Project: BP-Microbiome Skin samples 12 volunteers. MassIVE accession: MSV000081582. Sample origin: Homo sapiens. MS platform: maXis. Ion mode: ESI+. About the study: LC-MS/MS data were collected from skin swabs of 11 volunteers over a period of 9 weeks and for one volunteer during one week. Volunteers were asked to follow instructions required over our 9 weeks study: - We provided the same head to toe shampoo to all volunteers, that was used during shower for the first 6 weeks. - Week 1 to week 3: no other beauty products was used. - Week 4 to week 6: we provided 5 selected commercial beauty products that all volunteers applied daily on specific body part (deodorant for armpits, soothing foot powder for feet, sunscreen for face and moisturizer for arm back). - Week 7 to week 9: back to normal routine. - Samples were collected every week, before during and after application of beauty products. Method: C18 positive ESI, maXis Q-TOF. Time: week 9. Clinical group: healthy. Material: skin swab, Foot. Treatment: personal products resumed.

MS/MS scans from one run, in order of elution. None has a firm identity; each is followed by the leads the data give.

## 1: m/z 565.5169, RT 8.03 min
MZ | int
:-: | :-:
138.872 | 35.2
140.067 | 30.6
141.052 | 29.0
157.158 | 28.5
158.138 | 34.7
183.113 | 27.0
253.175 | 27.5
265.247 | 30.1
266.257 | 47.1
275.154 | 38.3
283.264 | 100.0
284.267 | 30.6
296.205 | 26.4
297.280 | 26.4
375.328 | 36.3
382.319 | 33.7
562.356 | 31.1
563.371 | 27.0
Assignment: Ion formula probably C36H69O4+. Some main peaks are unassigned, so the spectrum may be mixed.

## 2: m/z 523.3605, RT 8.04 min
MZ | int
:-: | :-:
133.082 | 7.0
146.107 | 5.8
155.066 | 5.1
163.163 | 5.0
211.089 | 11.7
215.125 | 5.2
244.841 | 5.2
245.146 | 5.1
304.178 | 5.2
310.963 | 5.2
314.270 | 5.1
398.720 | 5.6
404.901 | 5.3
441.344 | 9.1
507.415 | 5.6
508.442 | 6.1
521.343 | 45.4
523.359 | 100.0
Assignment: Ion formula probably C28H52NaO7+. Another ion of the same compound would help confirm this.

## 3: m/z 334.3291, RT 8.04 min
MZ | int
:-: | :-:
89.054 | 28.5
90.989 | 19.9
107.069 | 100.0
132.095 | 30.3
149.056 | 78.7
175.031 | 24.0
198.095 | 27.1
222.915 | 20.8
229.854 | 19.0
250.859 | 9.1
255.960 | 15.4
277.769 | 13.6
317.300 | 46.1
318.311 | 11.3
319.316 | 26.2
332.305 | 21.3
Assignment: Neutral losses: NH3 to 317.300. Ion formula probably C19H44NO3+. This scan alone may not settle the call. Some main peaks are unassigned, so the spectrum may be mixed.

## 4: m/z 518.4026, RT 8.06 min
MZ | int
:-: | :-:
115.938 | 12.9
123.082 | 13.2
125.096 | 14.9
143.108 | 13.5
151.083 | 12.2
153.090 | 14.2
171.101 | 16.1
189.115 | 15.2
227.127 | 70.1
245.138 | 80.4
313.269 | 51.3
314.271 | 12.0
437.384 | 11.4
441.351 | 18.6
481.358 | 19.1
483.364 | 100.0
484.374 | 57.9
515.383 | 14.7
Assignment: Neutral losses: H2O + NH3 to 483.364. Fragment formulas: 483.364 C28H51O6+, 245.138 C12H21O5+, 227.127 C12H19O4+, 171.101 C9H15O3+. Ion formula probably C28H56NO7+.

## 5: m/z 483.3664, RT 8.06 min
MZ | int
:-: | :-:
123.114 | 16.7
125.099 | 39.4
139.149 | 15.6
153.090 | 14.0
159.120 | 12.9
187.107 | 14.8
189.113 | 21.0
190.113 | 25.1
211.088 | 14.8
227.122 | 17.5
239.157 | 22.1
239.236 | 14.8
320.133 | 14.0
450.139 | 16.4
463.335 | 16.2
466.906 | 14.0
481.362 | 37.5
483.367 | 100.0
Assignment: Ion formula probably C28H51O6+. May be an in-source fragment. Some main peaks are unassigned, so the spectrum may be mixed.

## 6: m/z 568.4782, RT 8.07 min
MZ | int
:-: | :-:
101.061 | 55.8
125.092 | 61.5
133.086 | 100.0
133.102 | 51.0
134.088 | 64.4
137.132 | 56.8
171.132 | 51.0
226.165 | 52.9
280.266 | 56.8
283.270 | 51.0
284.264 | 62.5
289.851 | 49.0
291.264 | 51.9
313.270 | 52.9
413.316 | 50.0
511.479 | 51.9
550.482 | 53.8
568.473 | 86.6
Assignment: Composition C30H66NO8+; not identified further. This scan alone may not settle the call. Some main peaks are unassigned, so the spectrum may be mixed.

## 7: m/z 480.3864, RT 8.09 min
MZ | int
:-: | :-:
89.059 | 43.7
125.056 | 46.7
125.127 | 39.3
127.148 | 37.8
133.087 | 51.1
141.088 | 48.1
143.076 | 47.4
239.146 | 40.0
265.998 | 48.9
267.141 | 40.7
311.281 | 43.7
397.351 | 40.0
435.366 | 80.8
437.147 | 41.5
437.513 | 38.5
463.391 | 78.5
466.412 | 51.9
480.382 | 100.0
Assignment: Neutral losses: CH3NO to 435.366. Fragments with one fitting formula: 127.148 C9H19+, 89.059 C4H9O2+. Often a marker: 89.059 (polyethylene glycol unit); isomers are possible. No confident formula. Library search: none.

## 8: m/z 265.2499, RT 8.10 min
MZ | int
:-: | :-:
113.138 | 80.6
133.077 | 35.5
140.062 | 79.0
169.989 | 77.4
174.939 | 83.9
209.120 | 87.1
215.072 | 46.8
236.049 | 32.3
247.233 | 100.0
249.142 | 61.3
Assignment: Ion formula probably C18H33O+. This scan alone may not settle the call. Some main peaks are unassigned, so the spectrum may be mixed.

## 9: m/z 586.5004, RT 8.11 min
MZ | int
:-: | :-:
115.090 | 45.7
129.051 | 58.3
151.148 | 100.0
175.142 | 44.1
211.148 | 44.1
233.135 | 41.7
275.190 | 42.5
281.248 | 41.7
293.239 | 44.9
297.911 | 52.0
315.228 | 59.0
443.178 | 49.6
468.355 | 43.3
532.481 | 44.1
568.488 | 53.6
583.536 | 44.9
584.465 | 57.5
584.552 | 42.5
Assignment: Neutral losses: H2O to 568.488. Ion formula probably C34H68NO6+. This scan alone may not settle the call. Some main peaks are unassigned, so the spectrum may be mixed.

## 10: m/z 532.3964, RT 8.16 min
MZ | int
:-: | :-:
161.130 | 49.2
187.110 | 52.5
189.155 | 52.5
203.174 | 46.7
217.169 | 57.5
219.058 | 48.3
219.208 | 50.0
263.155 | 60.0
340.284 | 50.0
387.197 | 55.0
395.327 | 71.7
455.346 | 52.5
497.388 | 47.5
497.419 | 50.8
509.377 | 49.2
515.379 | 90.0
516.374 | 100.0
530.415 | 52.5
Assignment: Ion formula probably C32H54NO5+. This scan alone may not settle the call. Some main peaks are unassigned, so the spectrum may be mixed.

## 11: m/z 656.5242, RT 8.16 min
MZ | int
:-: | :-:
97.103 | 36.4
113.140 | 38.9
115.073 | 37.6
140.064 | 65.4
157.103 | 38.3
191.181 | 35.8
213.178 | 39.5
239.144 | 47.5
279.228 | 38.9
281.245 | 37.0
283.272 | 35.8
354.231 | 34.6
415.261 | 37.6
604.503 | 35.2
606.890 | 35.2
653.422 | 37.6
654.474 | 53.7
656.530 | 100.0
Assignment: Ion formula probably C34H74NO10+. This scan alone may not settle the call. Some main peaks are unassigned, so the spectrum may be mixed.

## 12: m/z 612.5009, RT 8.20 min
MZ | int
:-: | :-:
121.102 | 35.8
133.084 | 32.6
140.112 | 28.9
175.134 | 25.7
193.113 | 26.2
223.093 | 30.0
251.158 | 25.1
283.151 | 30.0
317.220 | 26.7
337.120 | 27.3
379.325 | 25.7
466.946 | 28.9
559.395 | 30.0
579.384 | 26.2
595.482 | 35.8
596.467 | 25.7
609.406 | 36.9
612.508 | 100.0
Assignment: Ion formula probably C32H70NO9+. This scan alone may not settle the call. Some main peaks are unassigned, so the spectrum may be mixed.

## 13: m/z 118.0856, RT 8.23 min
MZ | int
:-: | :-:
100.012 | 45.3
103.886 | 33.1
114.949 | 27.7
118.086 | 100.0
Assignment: Ion formula probably C5H12NO2+.

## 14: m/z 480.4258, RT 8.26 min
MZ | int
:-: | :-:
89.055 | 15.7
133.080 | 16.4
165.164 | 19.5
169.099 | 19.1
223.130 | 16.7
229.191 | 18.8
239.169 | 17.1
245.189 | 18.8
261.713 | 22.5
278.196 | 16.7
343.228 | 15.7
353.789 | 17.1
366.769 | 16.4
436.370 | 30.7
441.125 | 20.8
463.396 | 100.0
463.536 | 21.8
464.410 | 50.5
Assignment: Neutral losses: NH3 to 463.396. Composition C26H58NO6+; not identified further. This scan alone may not settle the call. Some main peaks are unassigned, so the spectrum may be mixed.

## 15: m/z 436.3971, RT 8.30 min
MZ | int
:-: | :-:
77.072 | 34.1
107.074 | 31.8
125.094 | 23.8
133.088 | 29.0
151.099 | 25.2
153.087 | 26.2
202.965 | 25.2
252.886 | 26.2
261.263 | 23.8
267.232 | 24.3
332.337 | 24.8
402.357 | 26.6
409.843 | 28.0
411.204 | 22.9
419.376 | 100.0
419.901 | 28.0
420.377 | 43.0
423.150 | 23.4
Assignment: Ion formula probably C24H54NO5+. This scan alone may not settle the call. Some main peaks are unassigned, so the spectrum may be mixed.

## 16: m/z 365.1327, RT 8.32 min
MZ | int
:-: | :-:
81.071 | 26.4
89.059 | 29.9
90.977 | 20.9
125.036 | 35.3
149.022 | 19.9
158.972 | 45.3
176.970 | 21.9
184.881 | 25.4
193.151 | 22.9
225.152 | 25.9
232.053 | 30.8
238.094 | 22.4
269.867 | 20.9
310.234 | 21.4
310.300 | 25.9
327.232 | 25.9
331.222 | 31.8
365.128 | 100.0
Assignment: Fragments with one fitting formula: 89.059 C4H9O2+, 81.071 C6H9+. Often a marker: 89.059 (polyethylene glycol unit); isomers are possible. No confident formula. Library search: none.

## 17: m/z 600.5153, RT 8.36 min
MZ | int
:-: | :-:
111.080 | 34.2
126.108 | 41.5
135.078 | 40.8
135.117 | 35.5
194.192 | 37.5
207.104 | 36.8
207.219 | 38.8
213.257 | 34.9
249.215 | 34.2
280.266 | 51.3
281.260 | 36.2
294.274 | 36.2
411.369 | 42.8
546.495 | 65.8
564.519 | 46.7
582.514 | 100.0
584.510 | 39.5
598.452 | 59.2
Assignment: Ion formula probably C35H70NO6+. This scan alone may not settle the call. Some main peaks are unassigned, so the spectrum may be mixed.

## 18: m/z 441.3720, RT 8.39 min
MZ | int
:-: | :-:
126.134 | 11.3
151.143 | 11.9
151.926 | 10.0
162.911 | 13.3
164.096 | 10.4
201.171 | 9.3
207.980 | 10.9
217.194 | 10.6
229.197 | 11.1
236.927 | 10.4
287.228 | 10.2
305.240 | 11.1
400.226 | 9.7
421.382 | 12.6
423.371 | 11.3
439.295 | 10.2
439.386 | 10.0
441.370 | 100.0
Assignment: Ion formula probably C30H49O2+. This scan alone may not settle the call. Some main peaks are unassigned, so the spectrum may be mixed.

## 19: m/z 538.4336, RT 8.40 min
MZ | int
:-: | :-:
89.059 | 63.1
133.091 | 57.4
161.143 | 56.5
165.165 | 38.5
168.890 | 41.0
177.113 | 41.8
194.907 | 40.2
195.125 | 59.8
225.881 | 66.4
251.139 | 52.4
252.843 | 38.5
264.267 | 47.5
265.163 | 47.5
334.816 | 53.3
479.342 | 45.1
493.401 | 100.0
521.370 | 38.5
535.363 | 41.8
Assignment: Fragments with one fitting formula: 165.165 C12H21+, 89.059 C4H9O2+. Often a marker: 89.059 (polyethylene glycol unit); isomers are possible. No confident formula. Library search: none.

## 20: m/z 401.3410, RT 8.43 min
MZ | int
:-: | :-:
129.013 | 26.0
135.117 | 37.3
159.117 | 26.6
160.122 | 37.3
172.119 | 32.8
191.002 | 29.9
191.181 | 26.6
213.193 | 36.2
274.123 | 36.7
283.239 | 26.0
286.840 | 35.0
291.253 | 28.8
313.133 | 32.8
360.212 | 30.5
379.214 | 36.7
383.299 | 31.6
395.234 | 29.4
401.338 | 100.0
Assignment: Ion formula probably C27H45O2+. Some main peaks are unassigned, so the spectrum may be mixed.

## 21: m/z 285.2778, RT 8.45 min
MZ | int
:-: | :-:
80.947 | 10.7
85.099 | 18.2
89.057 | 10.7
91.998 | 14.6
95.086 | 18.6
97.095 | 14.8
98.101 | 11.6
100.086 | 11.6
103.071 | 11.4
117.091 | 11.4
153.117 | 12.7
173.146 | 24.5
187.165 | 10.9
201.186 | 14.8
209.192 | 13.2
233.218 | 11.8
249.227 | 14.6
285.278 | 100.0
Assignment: Ion formula probably C18H37O2+. Some main peaks are unassigned, so the spectrum may be mixed.

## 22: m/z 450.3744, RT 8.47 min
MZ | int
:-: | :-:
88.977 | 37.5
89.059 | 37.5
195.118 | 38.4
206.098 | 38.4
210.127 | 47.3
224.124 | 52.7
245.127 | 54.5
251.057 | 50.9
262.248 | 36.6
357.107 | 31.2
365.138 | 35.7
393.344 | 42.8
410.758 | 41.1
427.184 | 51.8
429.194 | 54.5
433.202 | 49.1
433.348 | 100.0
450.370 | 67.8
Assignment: Neutral losses: NH3 to 433.348. Fragments with one fitting formula: 89.059 C4H9O2+. Often a marker: 89.059 (polyethylene glycol unit); isomers are possible. No confident formula. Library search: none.

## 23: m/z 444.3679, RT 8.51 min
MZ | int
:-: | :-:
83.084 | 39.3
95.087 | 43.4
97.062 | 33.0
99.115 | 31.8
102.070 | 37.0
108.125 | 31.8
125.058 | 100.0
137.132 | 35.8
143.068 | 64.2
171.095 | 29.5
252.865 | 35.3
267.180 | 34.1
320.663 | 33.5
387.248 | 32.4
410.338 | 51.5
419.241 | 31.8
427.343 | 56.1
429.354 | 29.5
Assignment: Neutral losses: NH3 to 427.343. Ion formula probably C25H50NO5+. This scan alone may not settle the call. Some main peaks are unassigned, so the spectrum may be mixed.

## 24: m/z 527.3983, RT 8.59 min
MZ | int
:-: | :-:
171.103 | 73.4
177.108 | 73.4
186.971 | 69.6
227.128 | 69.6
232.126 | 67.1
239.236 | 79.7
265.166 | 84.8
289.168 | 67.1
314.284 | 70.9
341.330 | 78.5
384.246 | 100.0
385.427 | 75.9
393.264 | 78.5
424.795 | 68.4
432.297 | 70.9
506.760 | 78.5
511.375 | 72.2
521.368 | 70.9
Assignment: Ion formula probably C30H55O7+. Another ion of the same compound would help confirm this. Some main peaks are unassigned, so the spectrum may be mixed.

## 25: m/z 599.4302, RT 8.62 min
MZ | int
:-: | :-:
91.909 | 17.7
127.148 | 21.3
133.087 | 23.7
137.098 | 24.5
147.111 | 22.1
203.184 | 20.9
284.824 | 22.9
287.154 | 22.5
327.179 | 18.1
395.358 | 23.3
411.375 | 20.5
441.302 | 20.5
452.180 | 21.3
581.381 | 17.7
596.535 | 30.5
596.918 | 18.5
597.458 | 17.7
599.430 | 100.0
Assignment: Ion formula probably C35H60NaO6+. Another ion of the same compound would help confirm this. Some main peaks are unassigned, so the spectrum may be mixed.
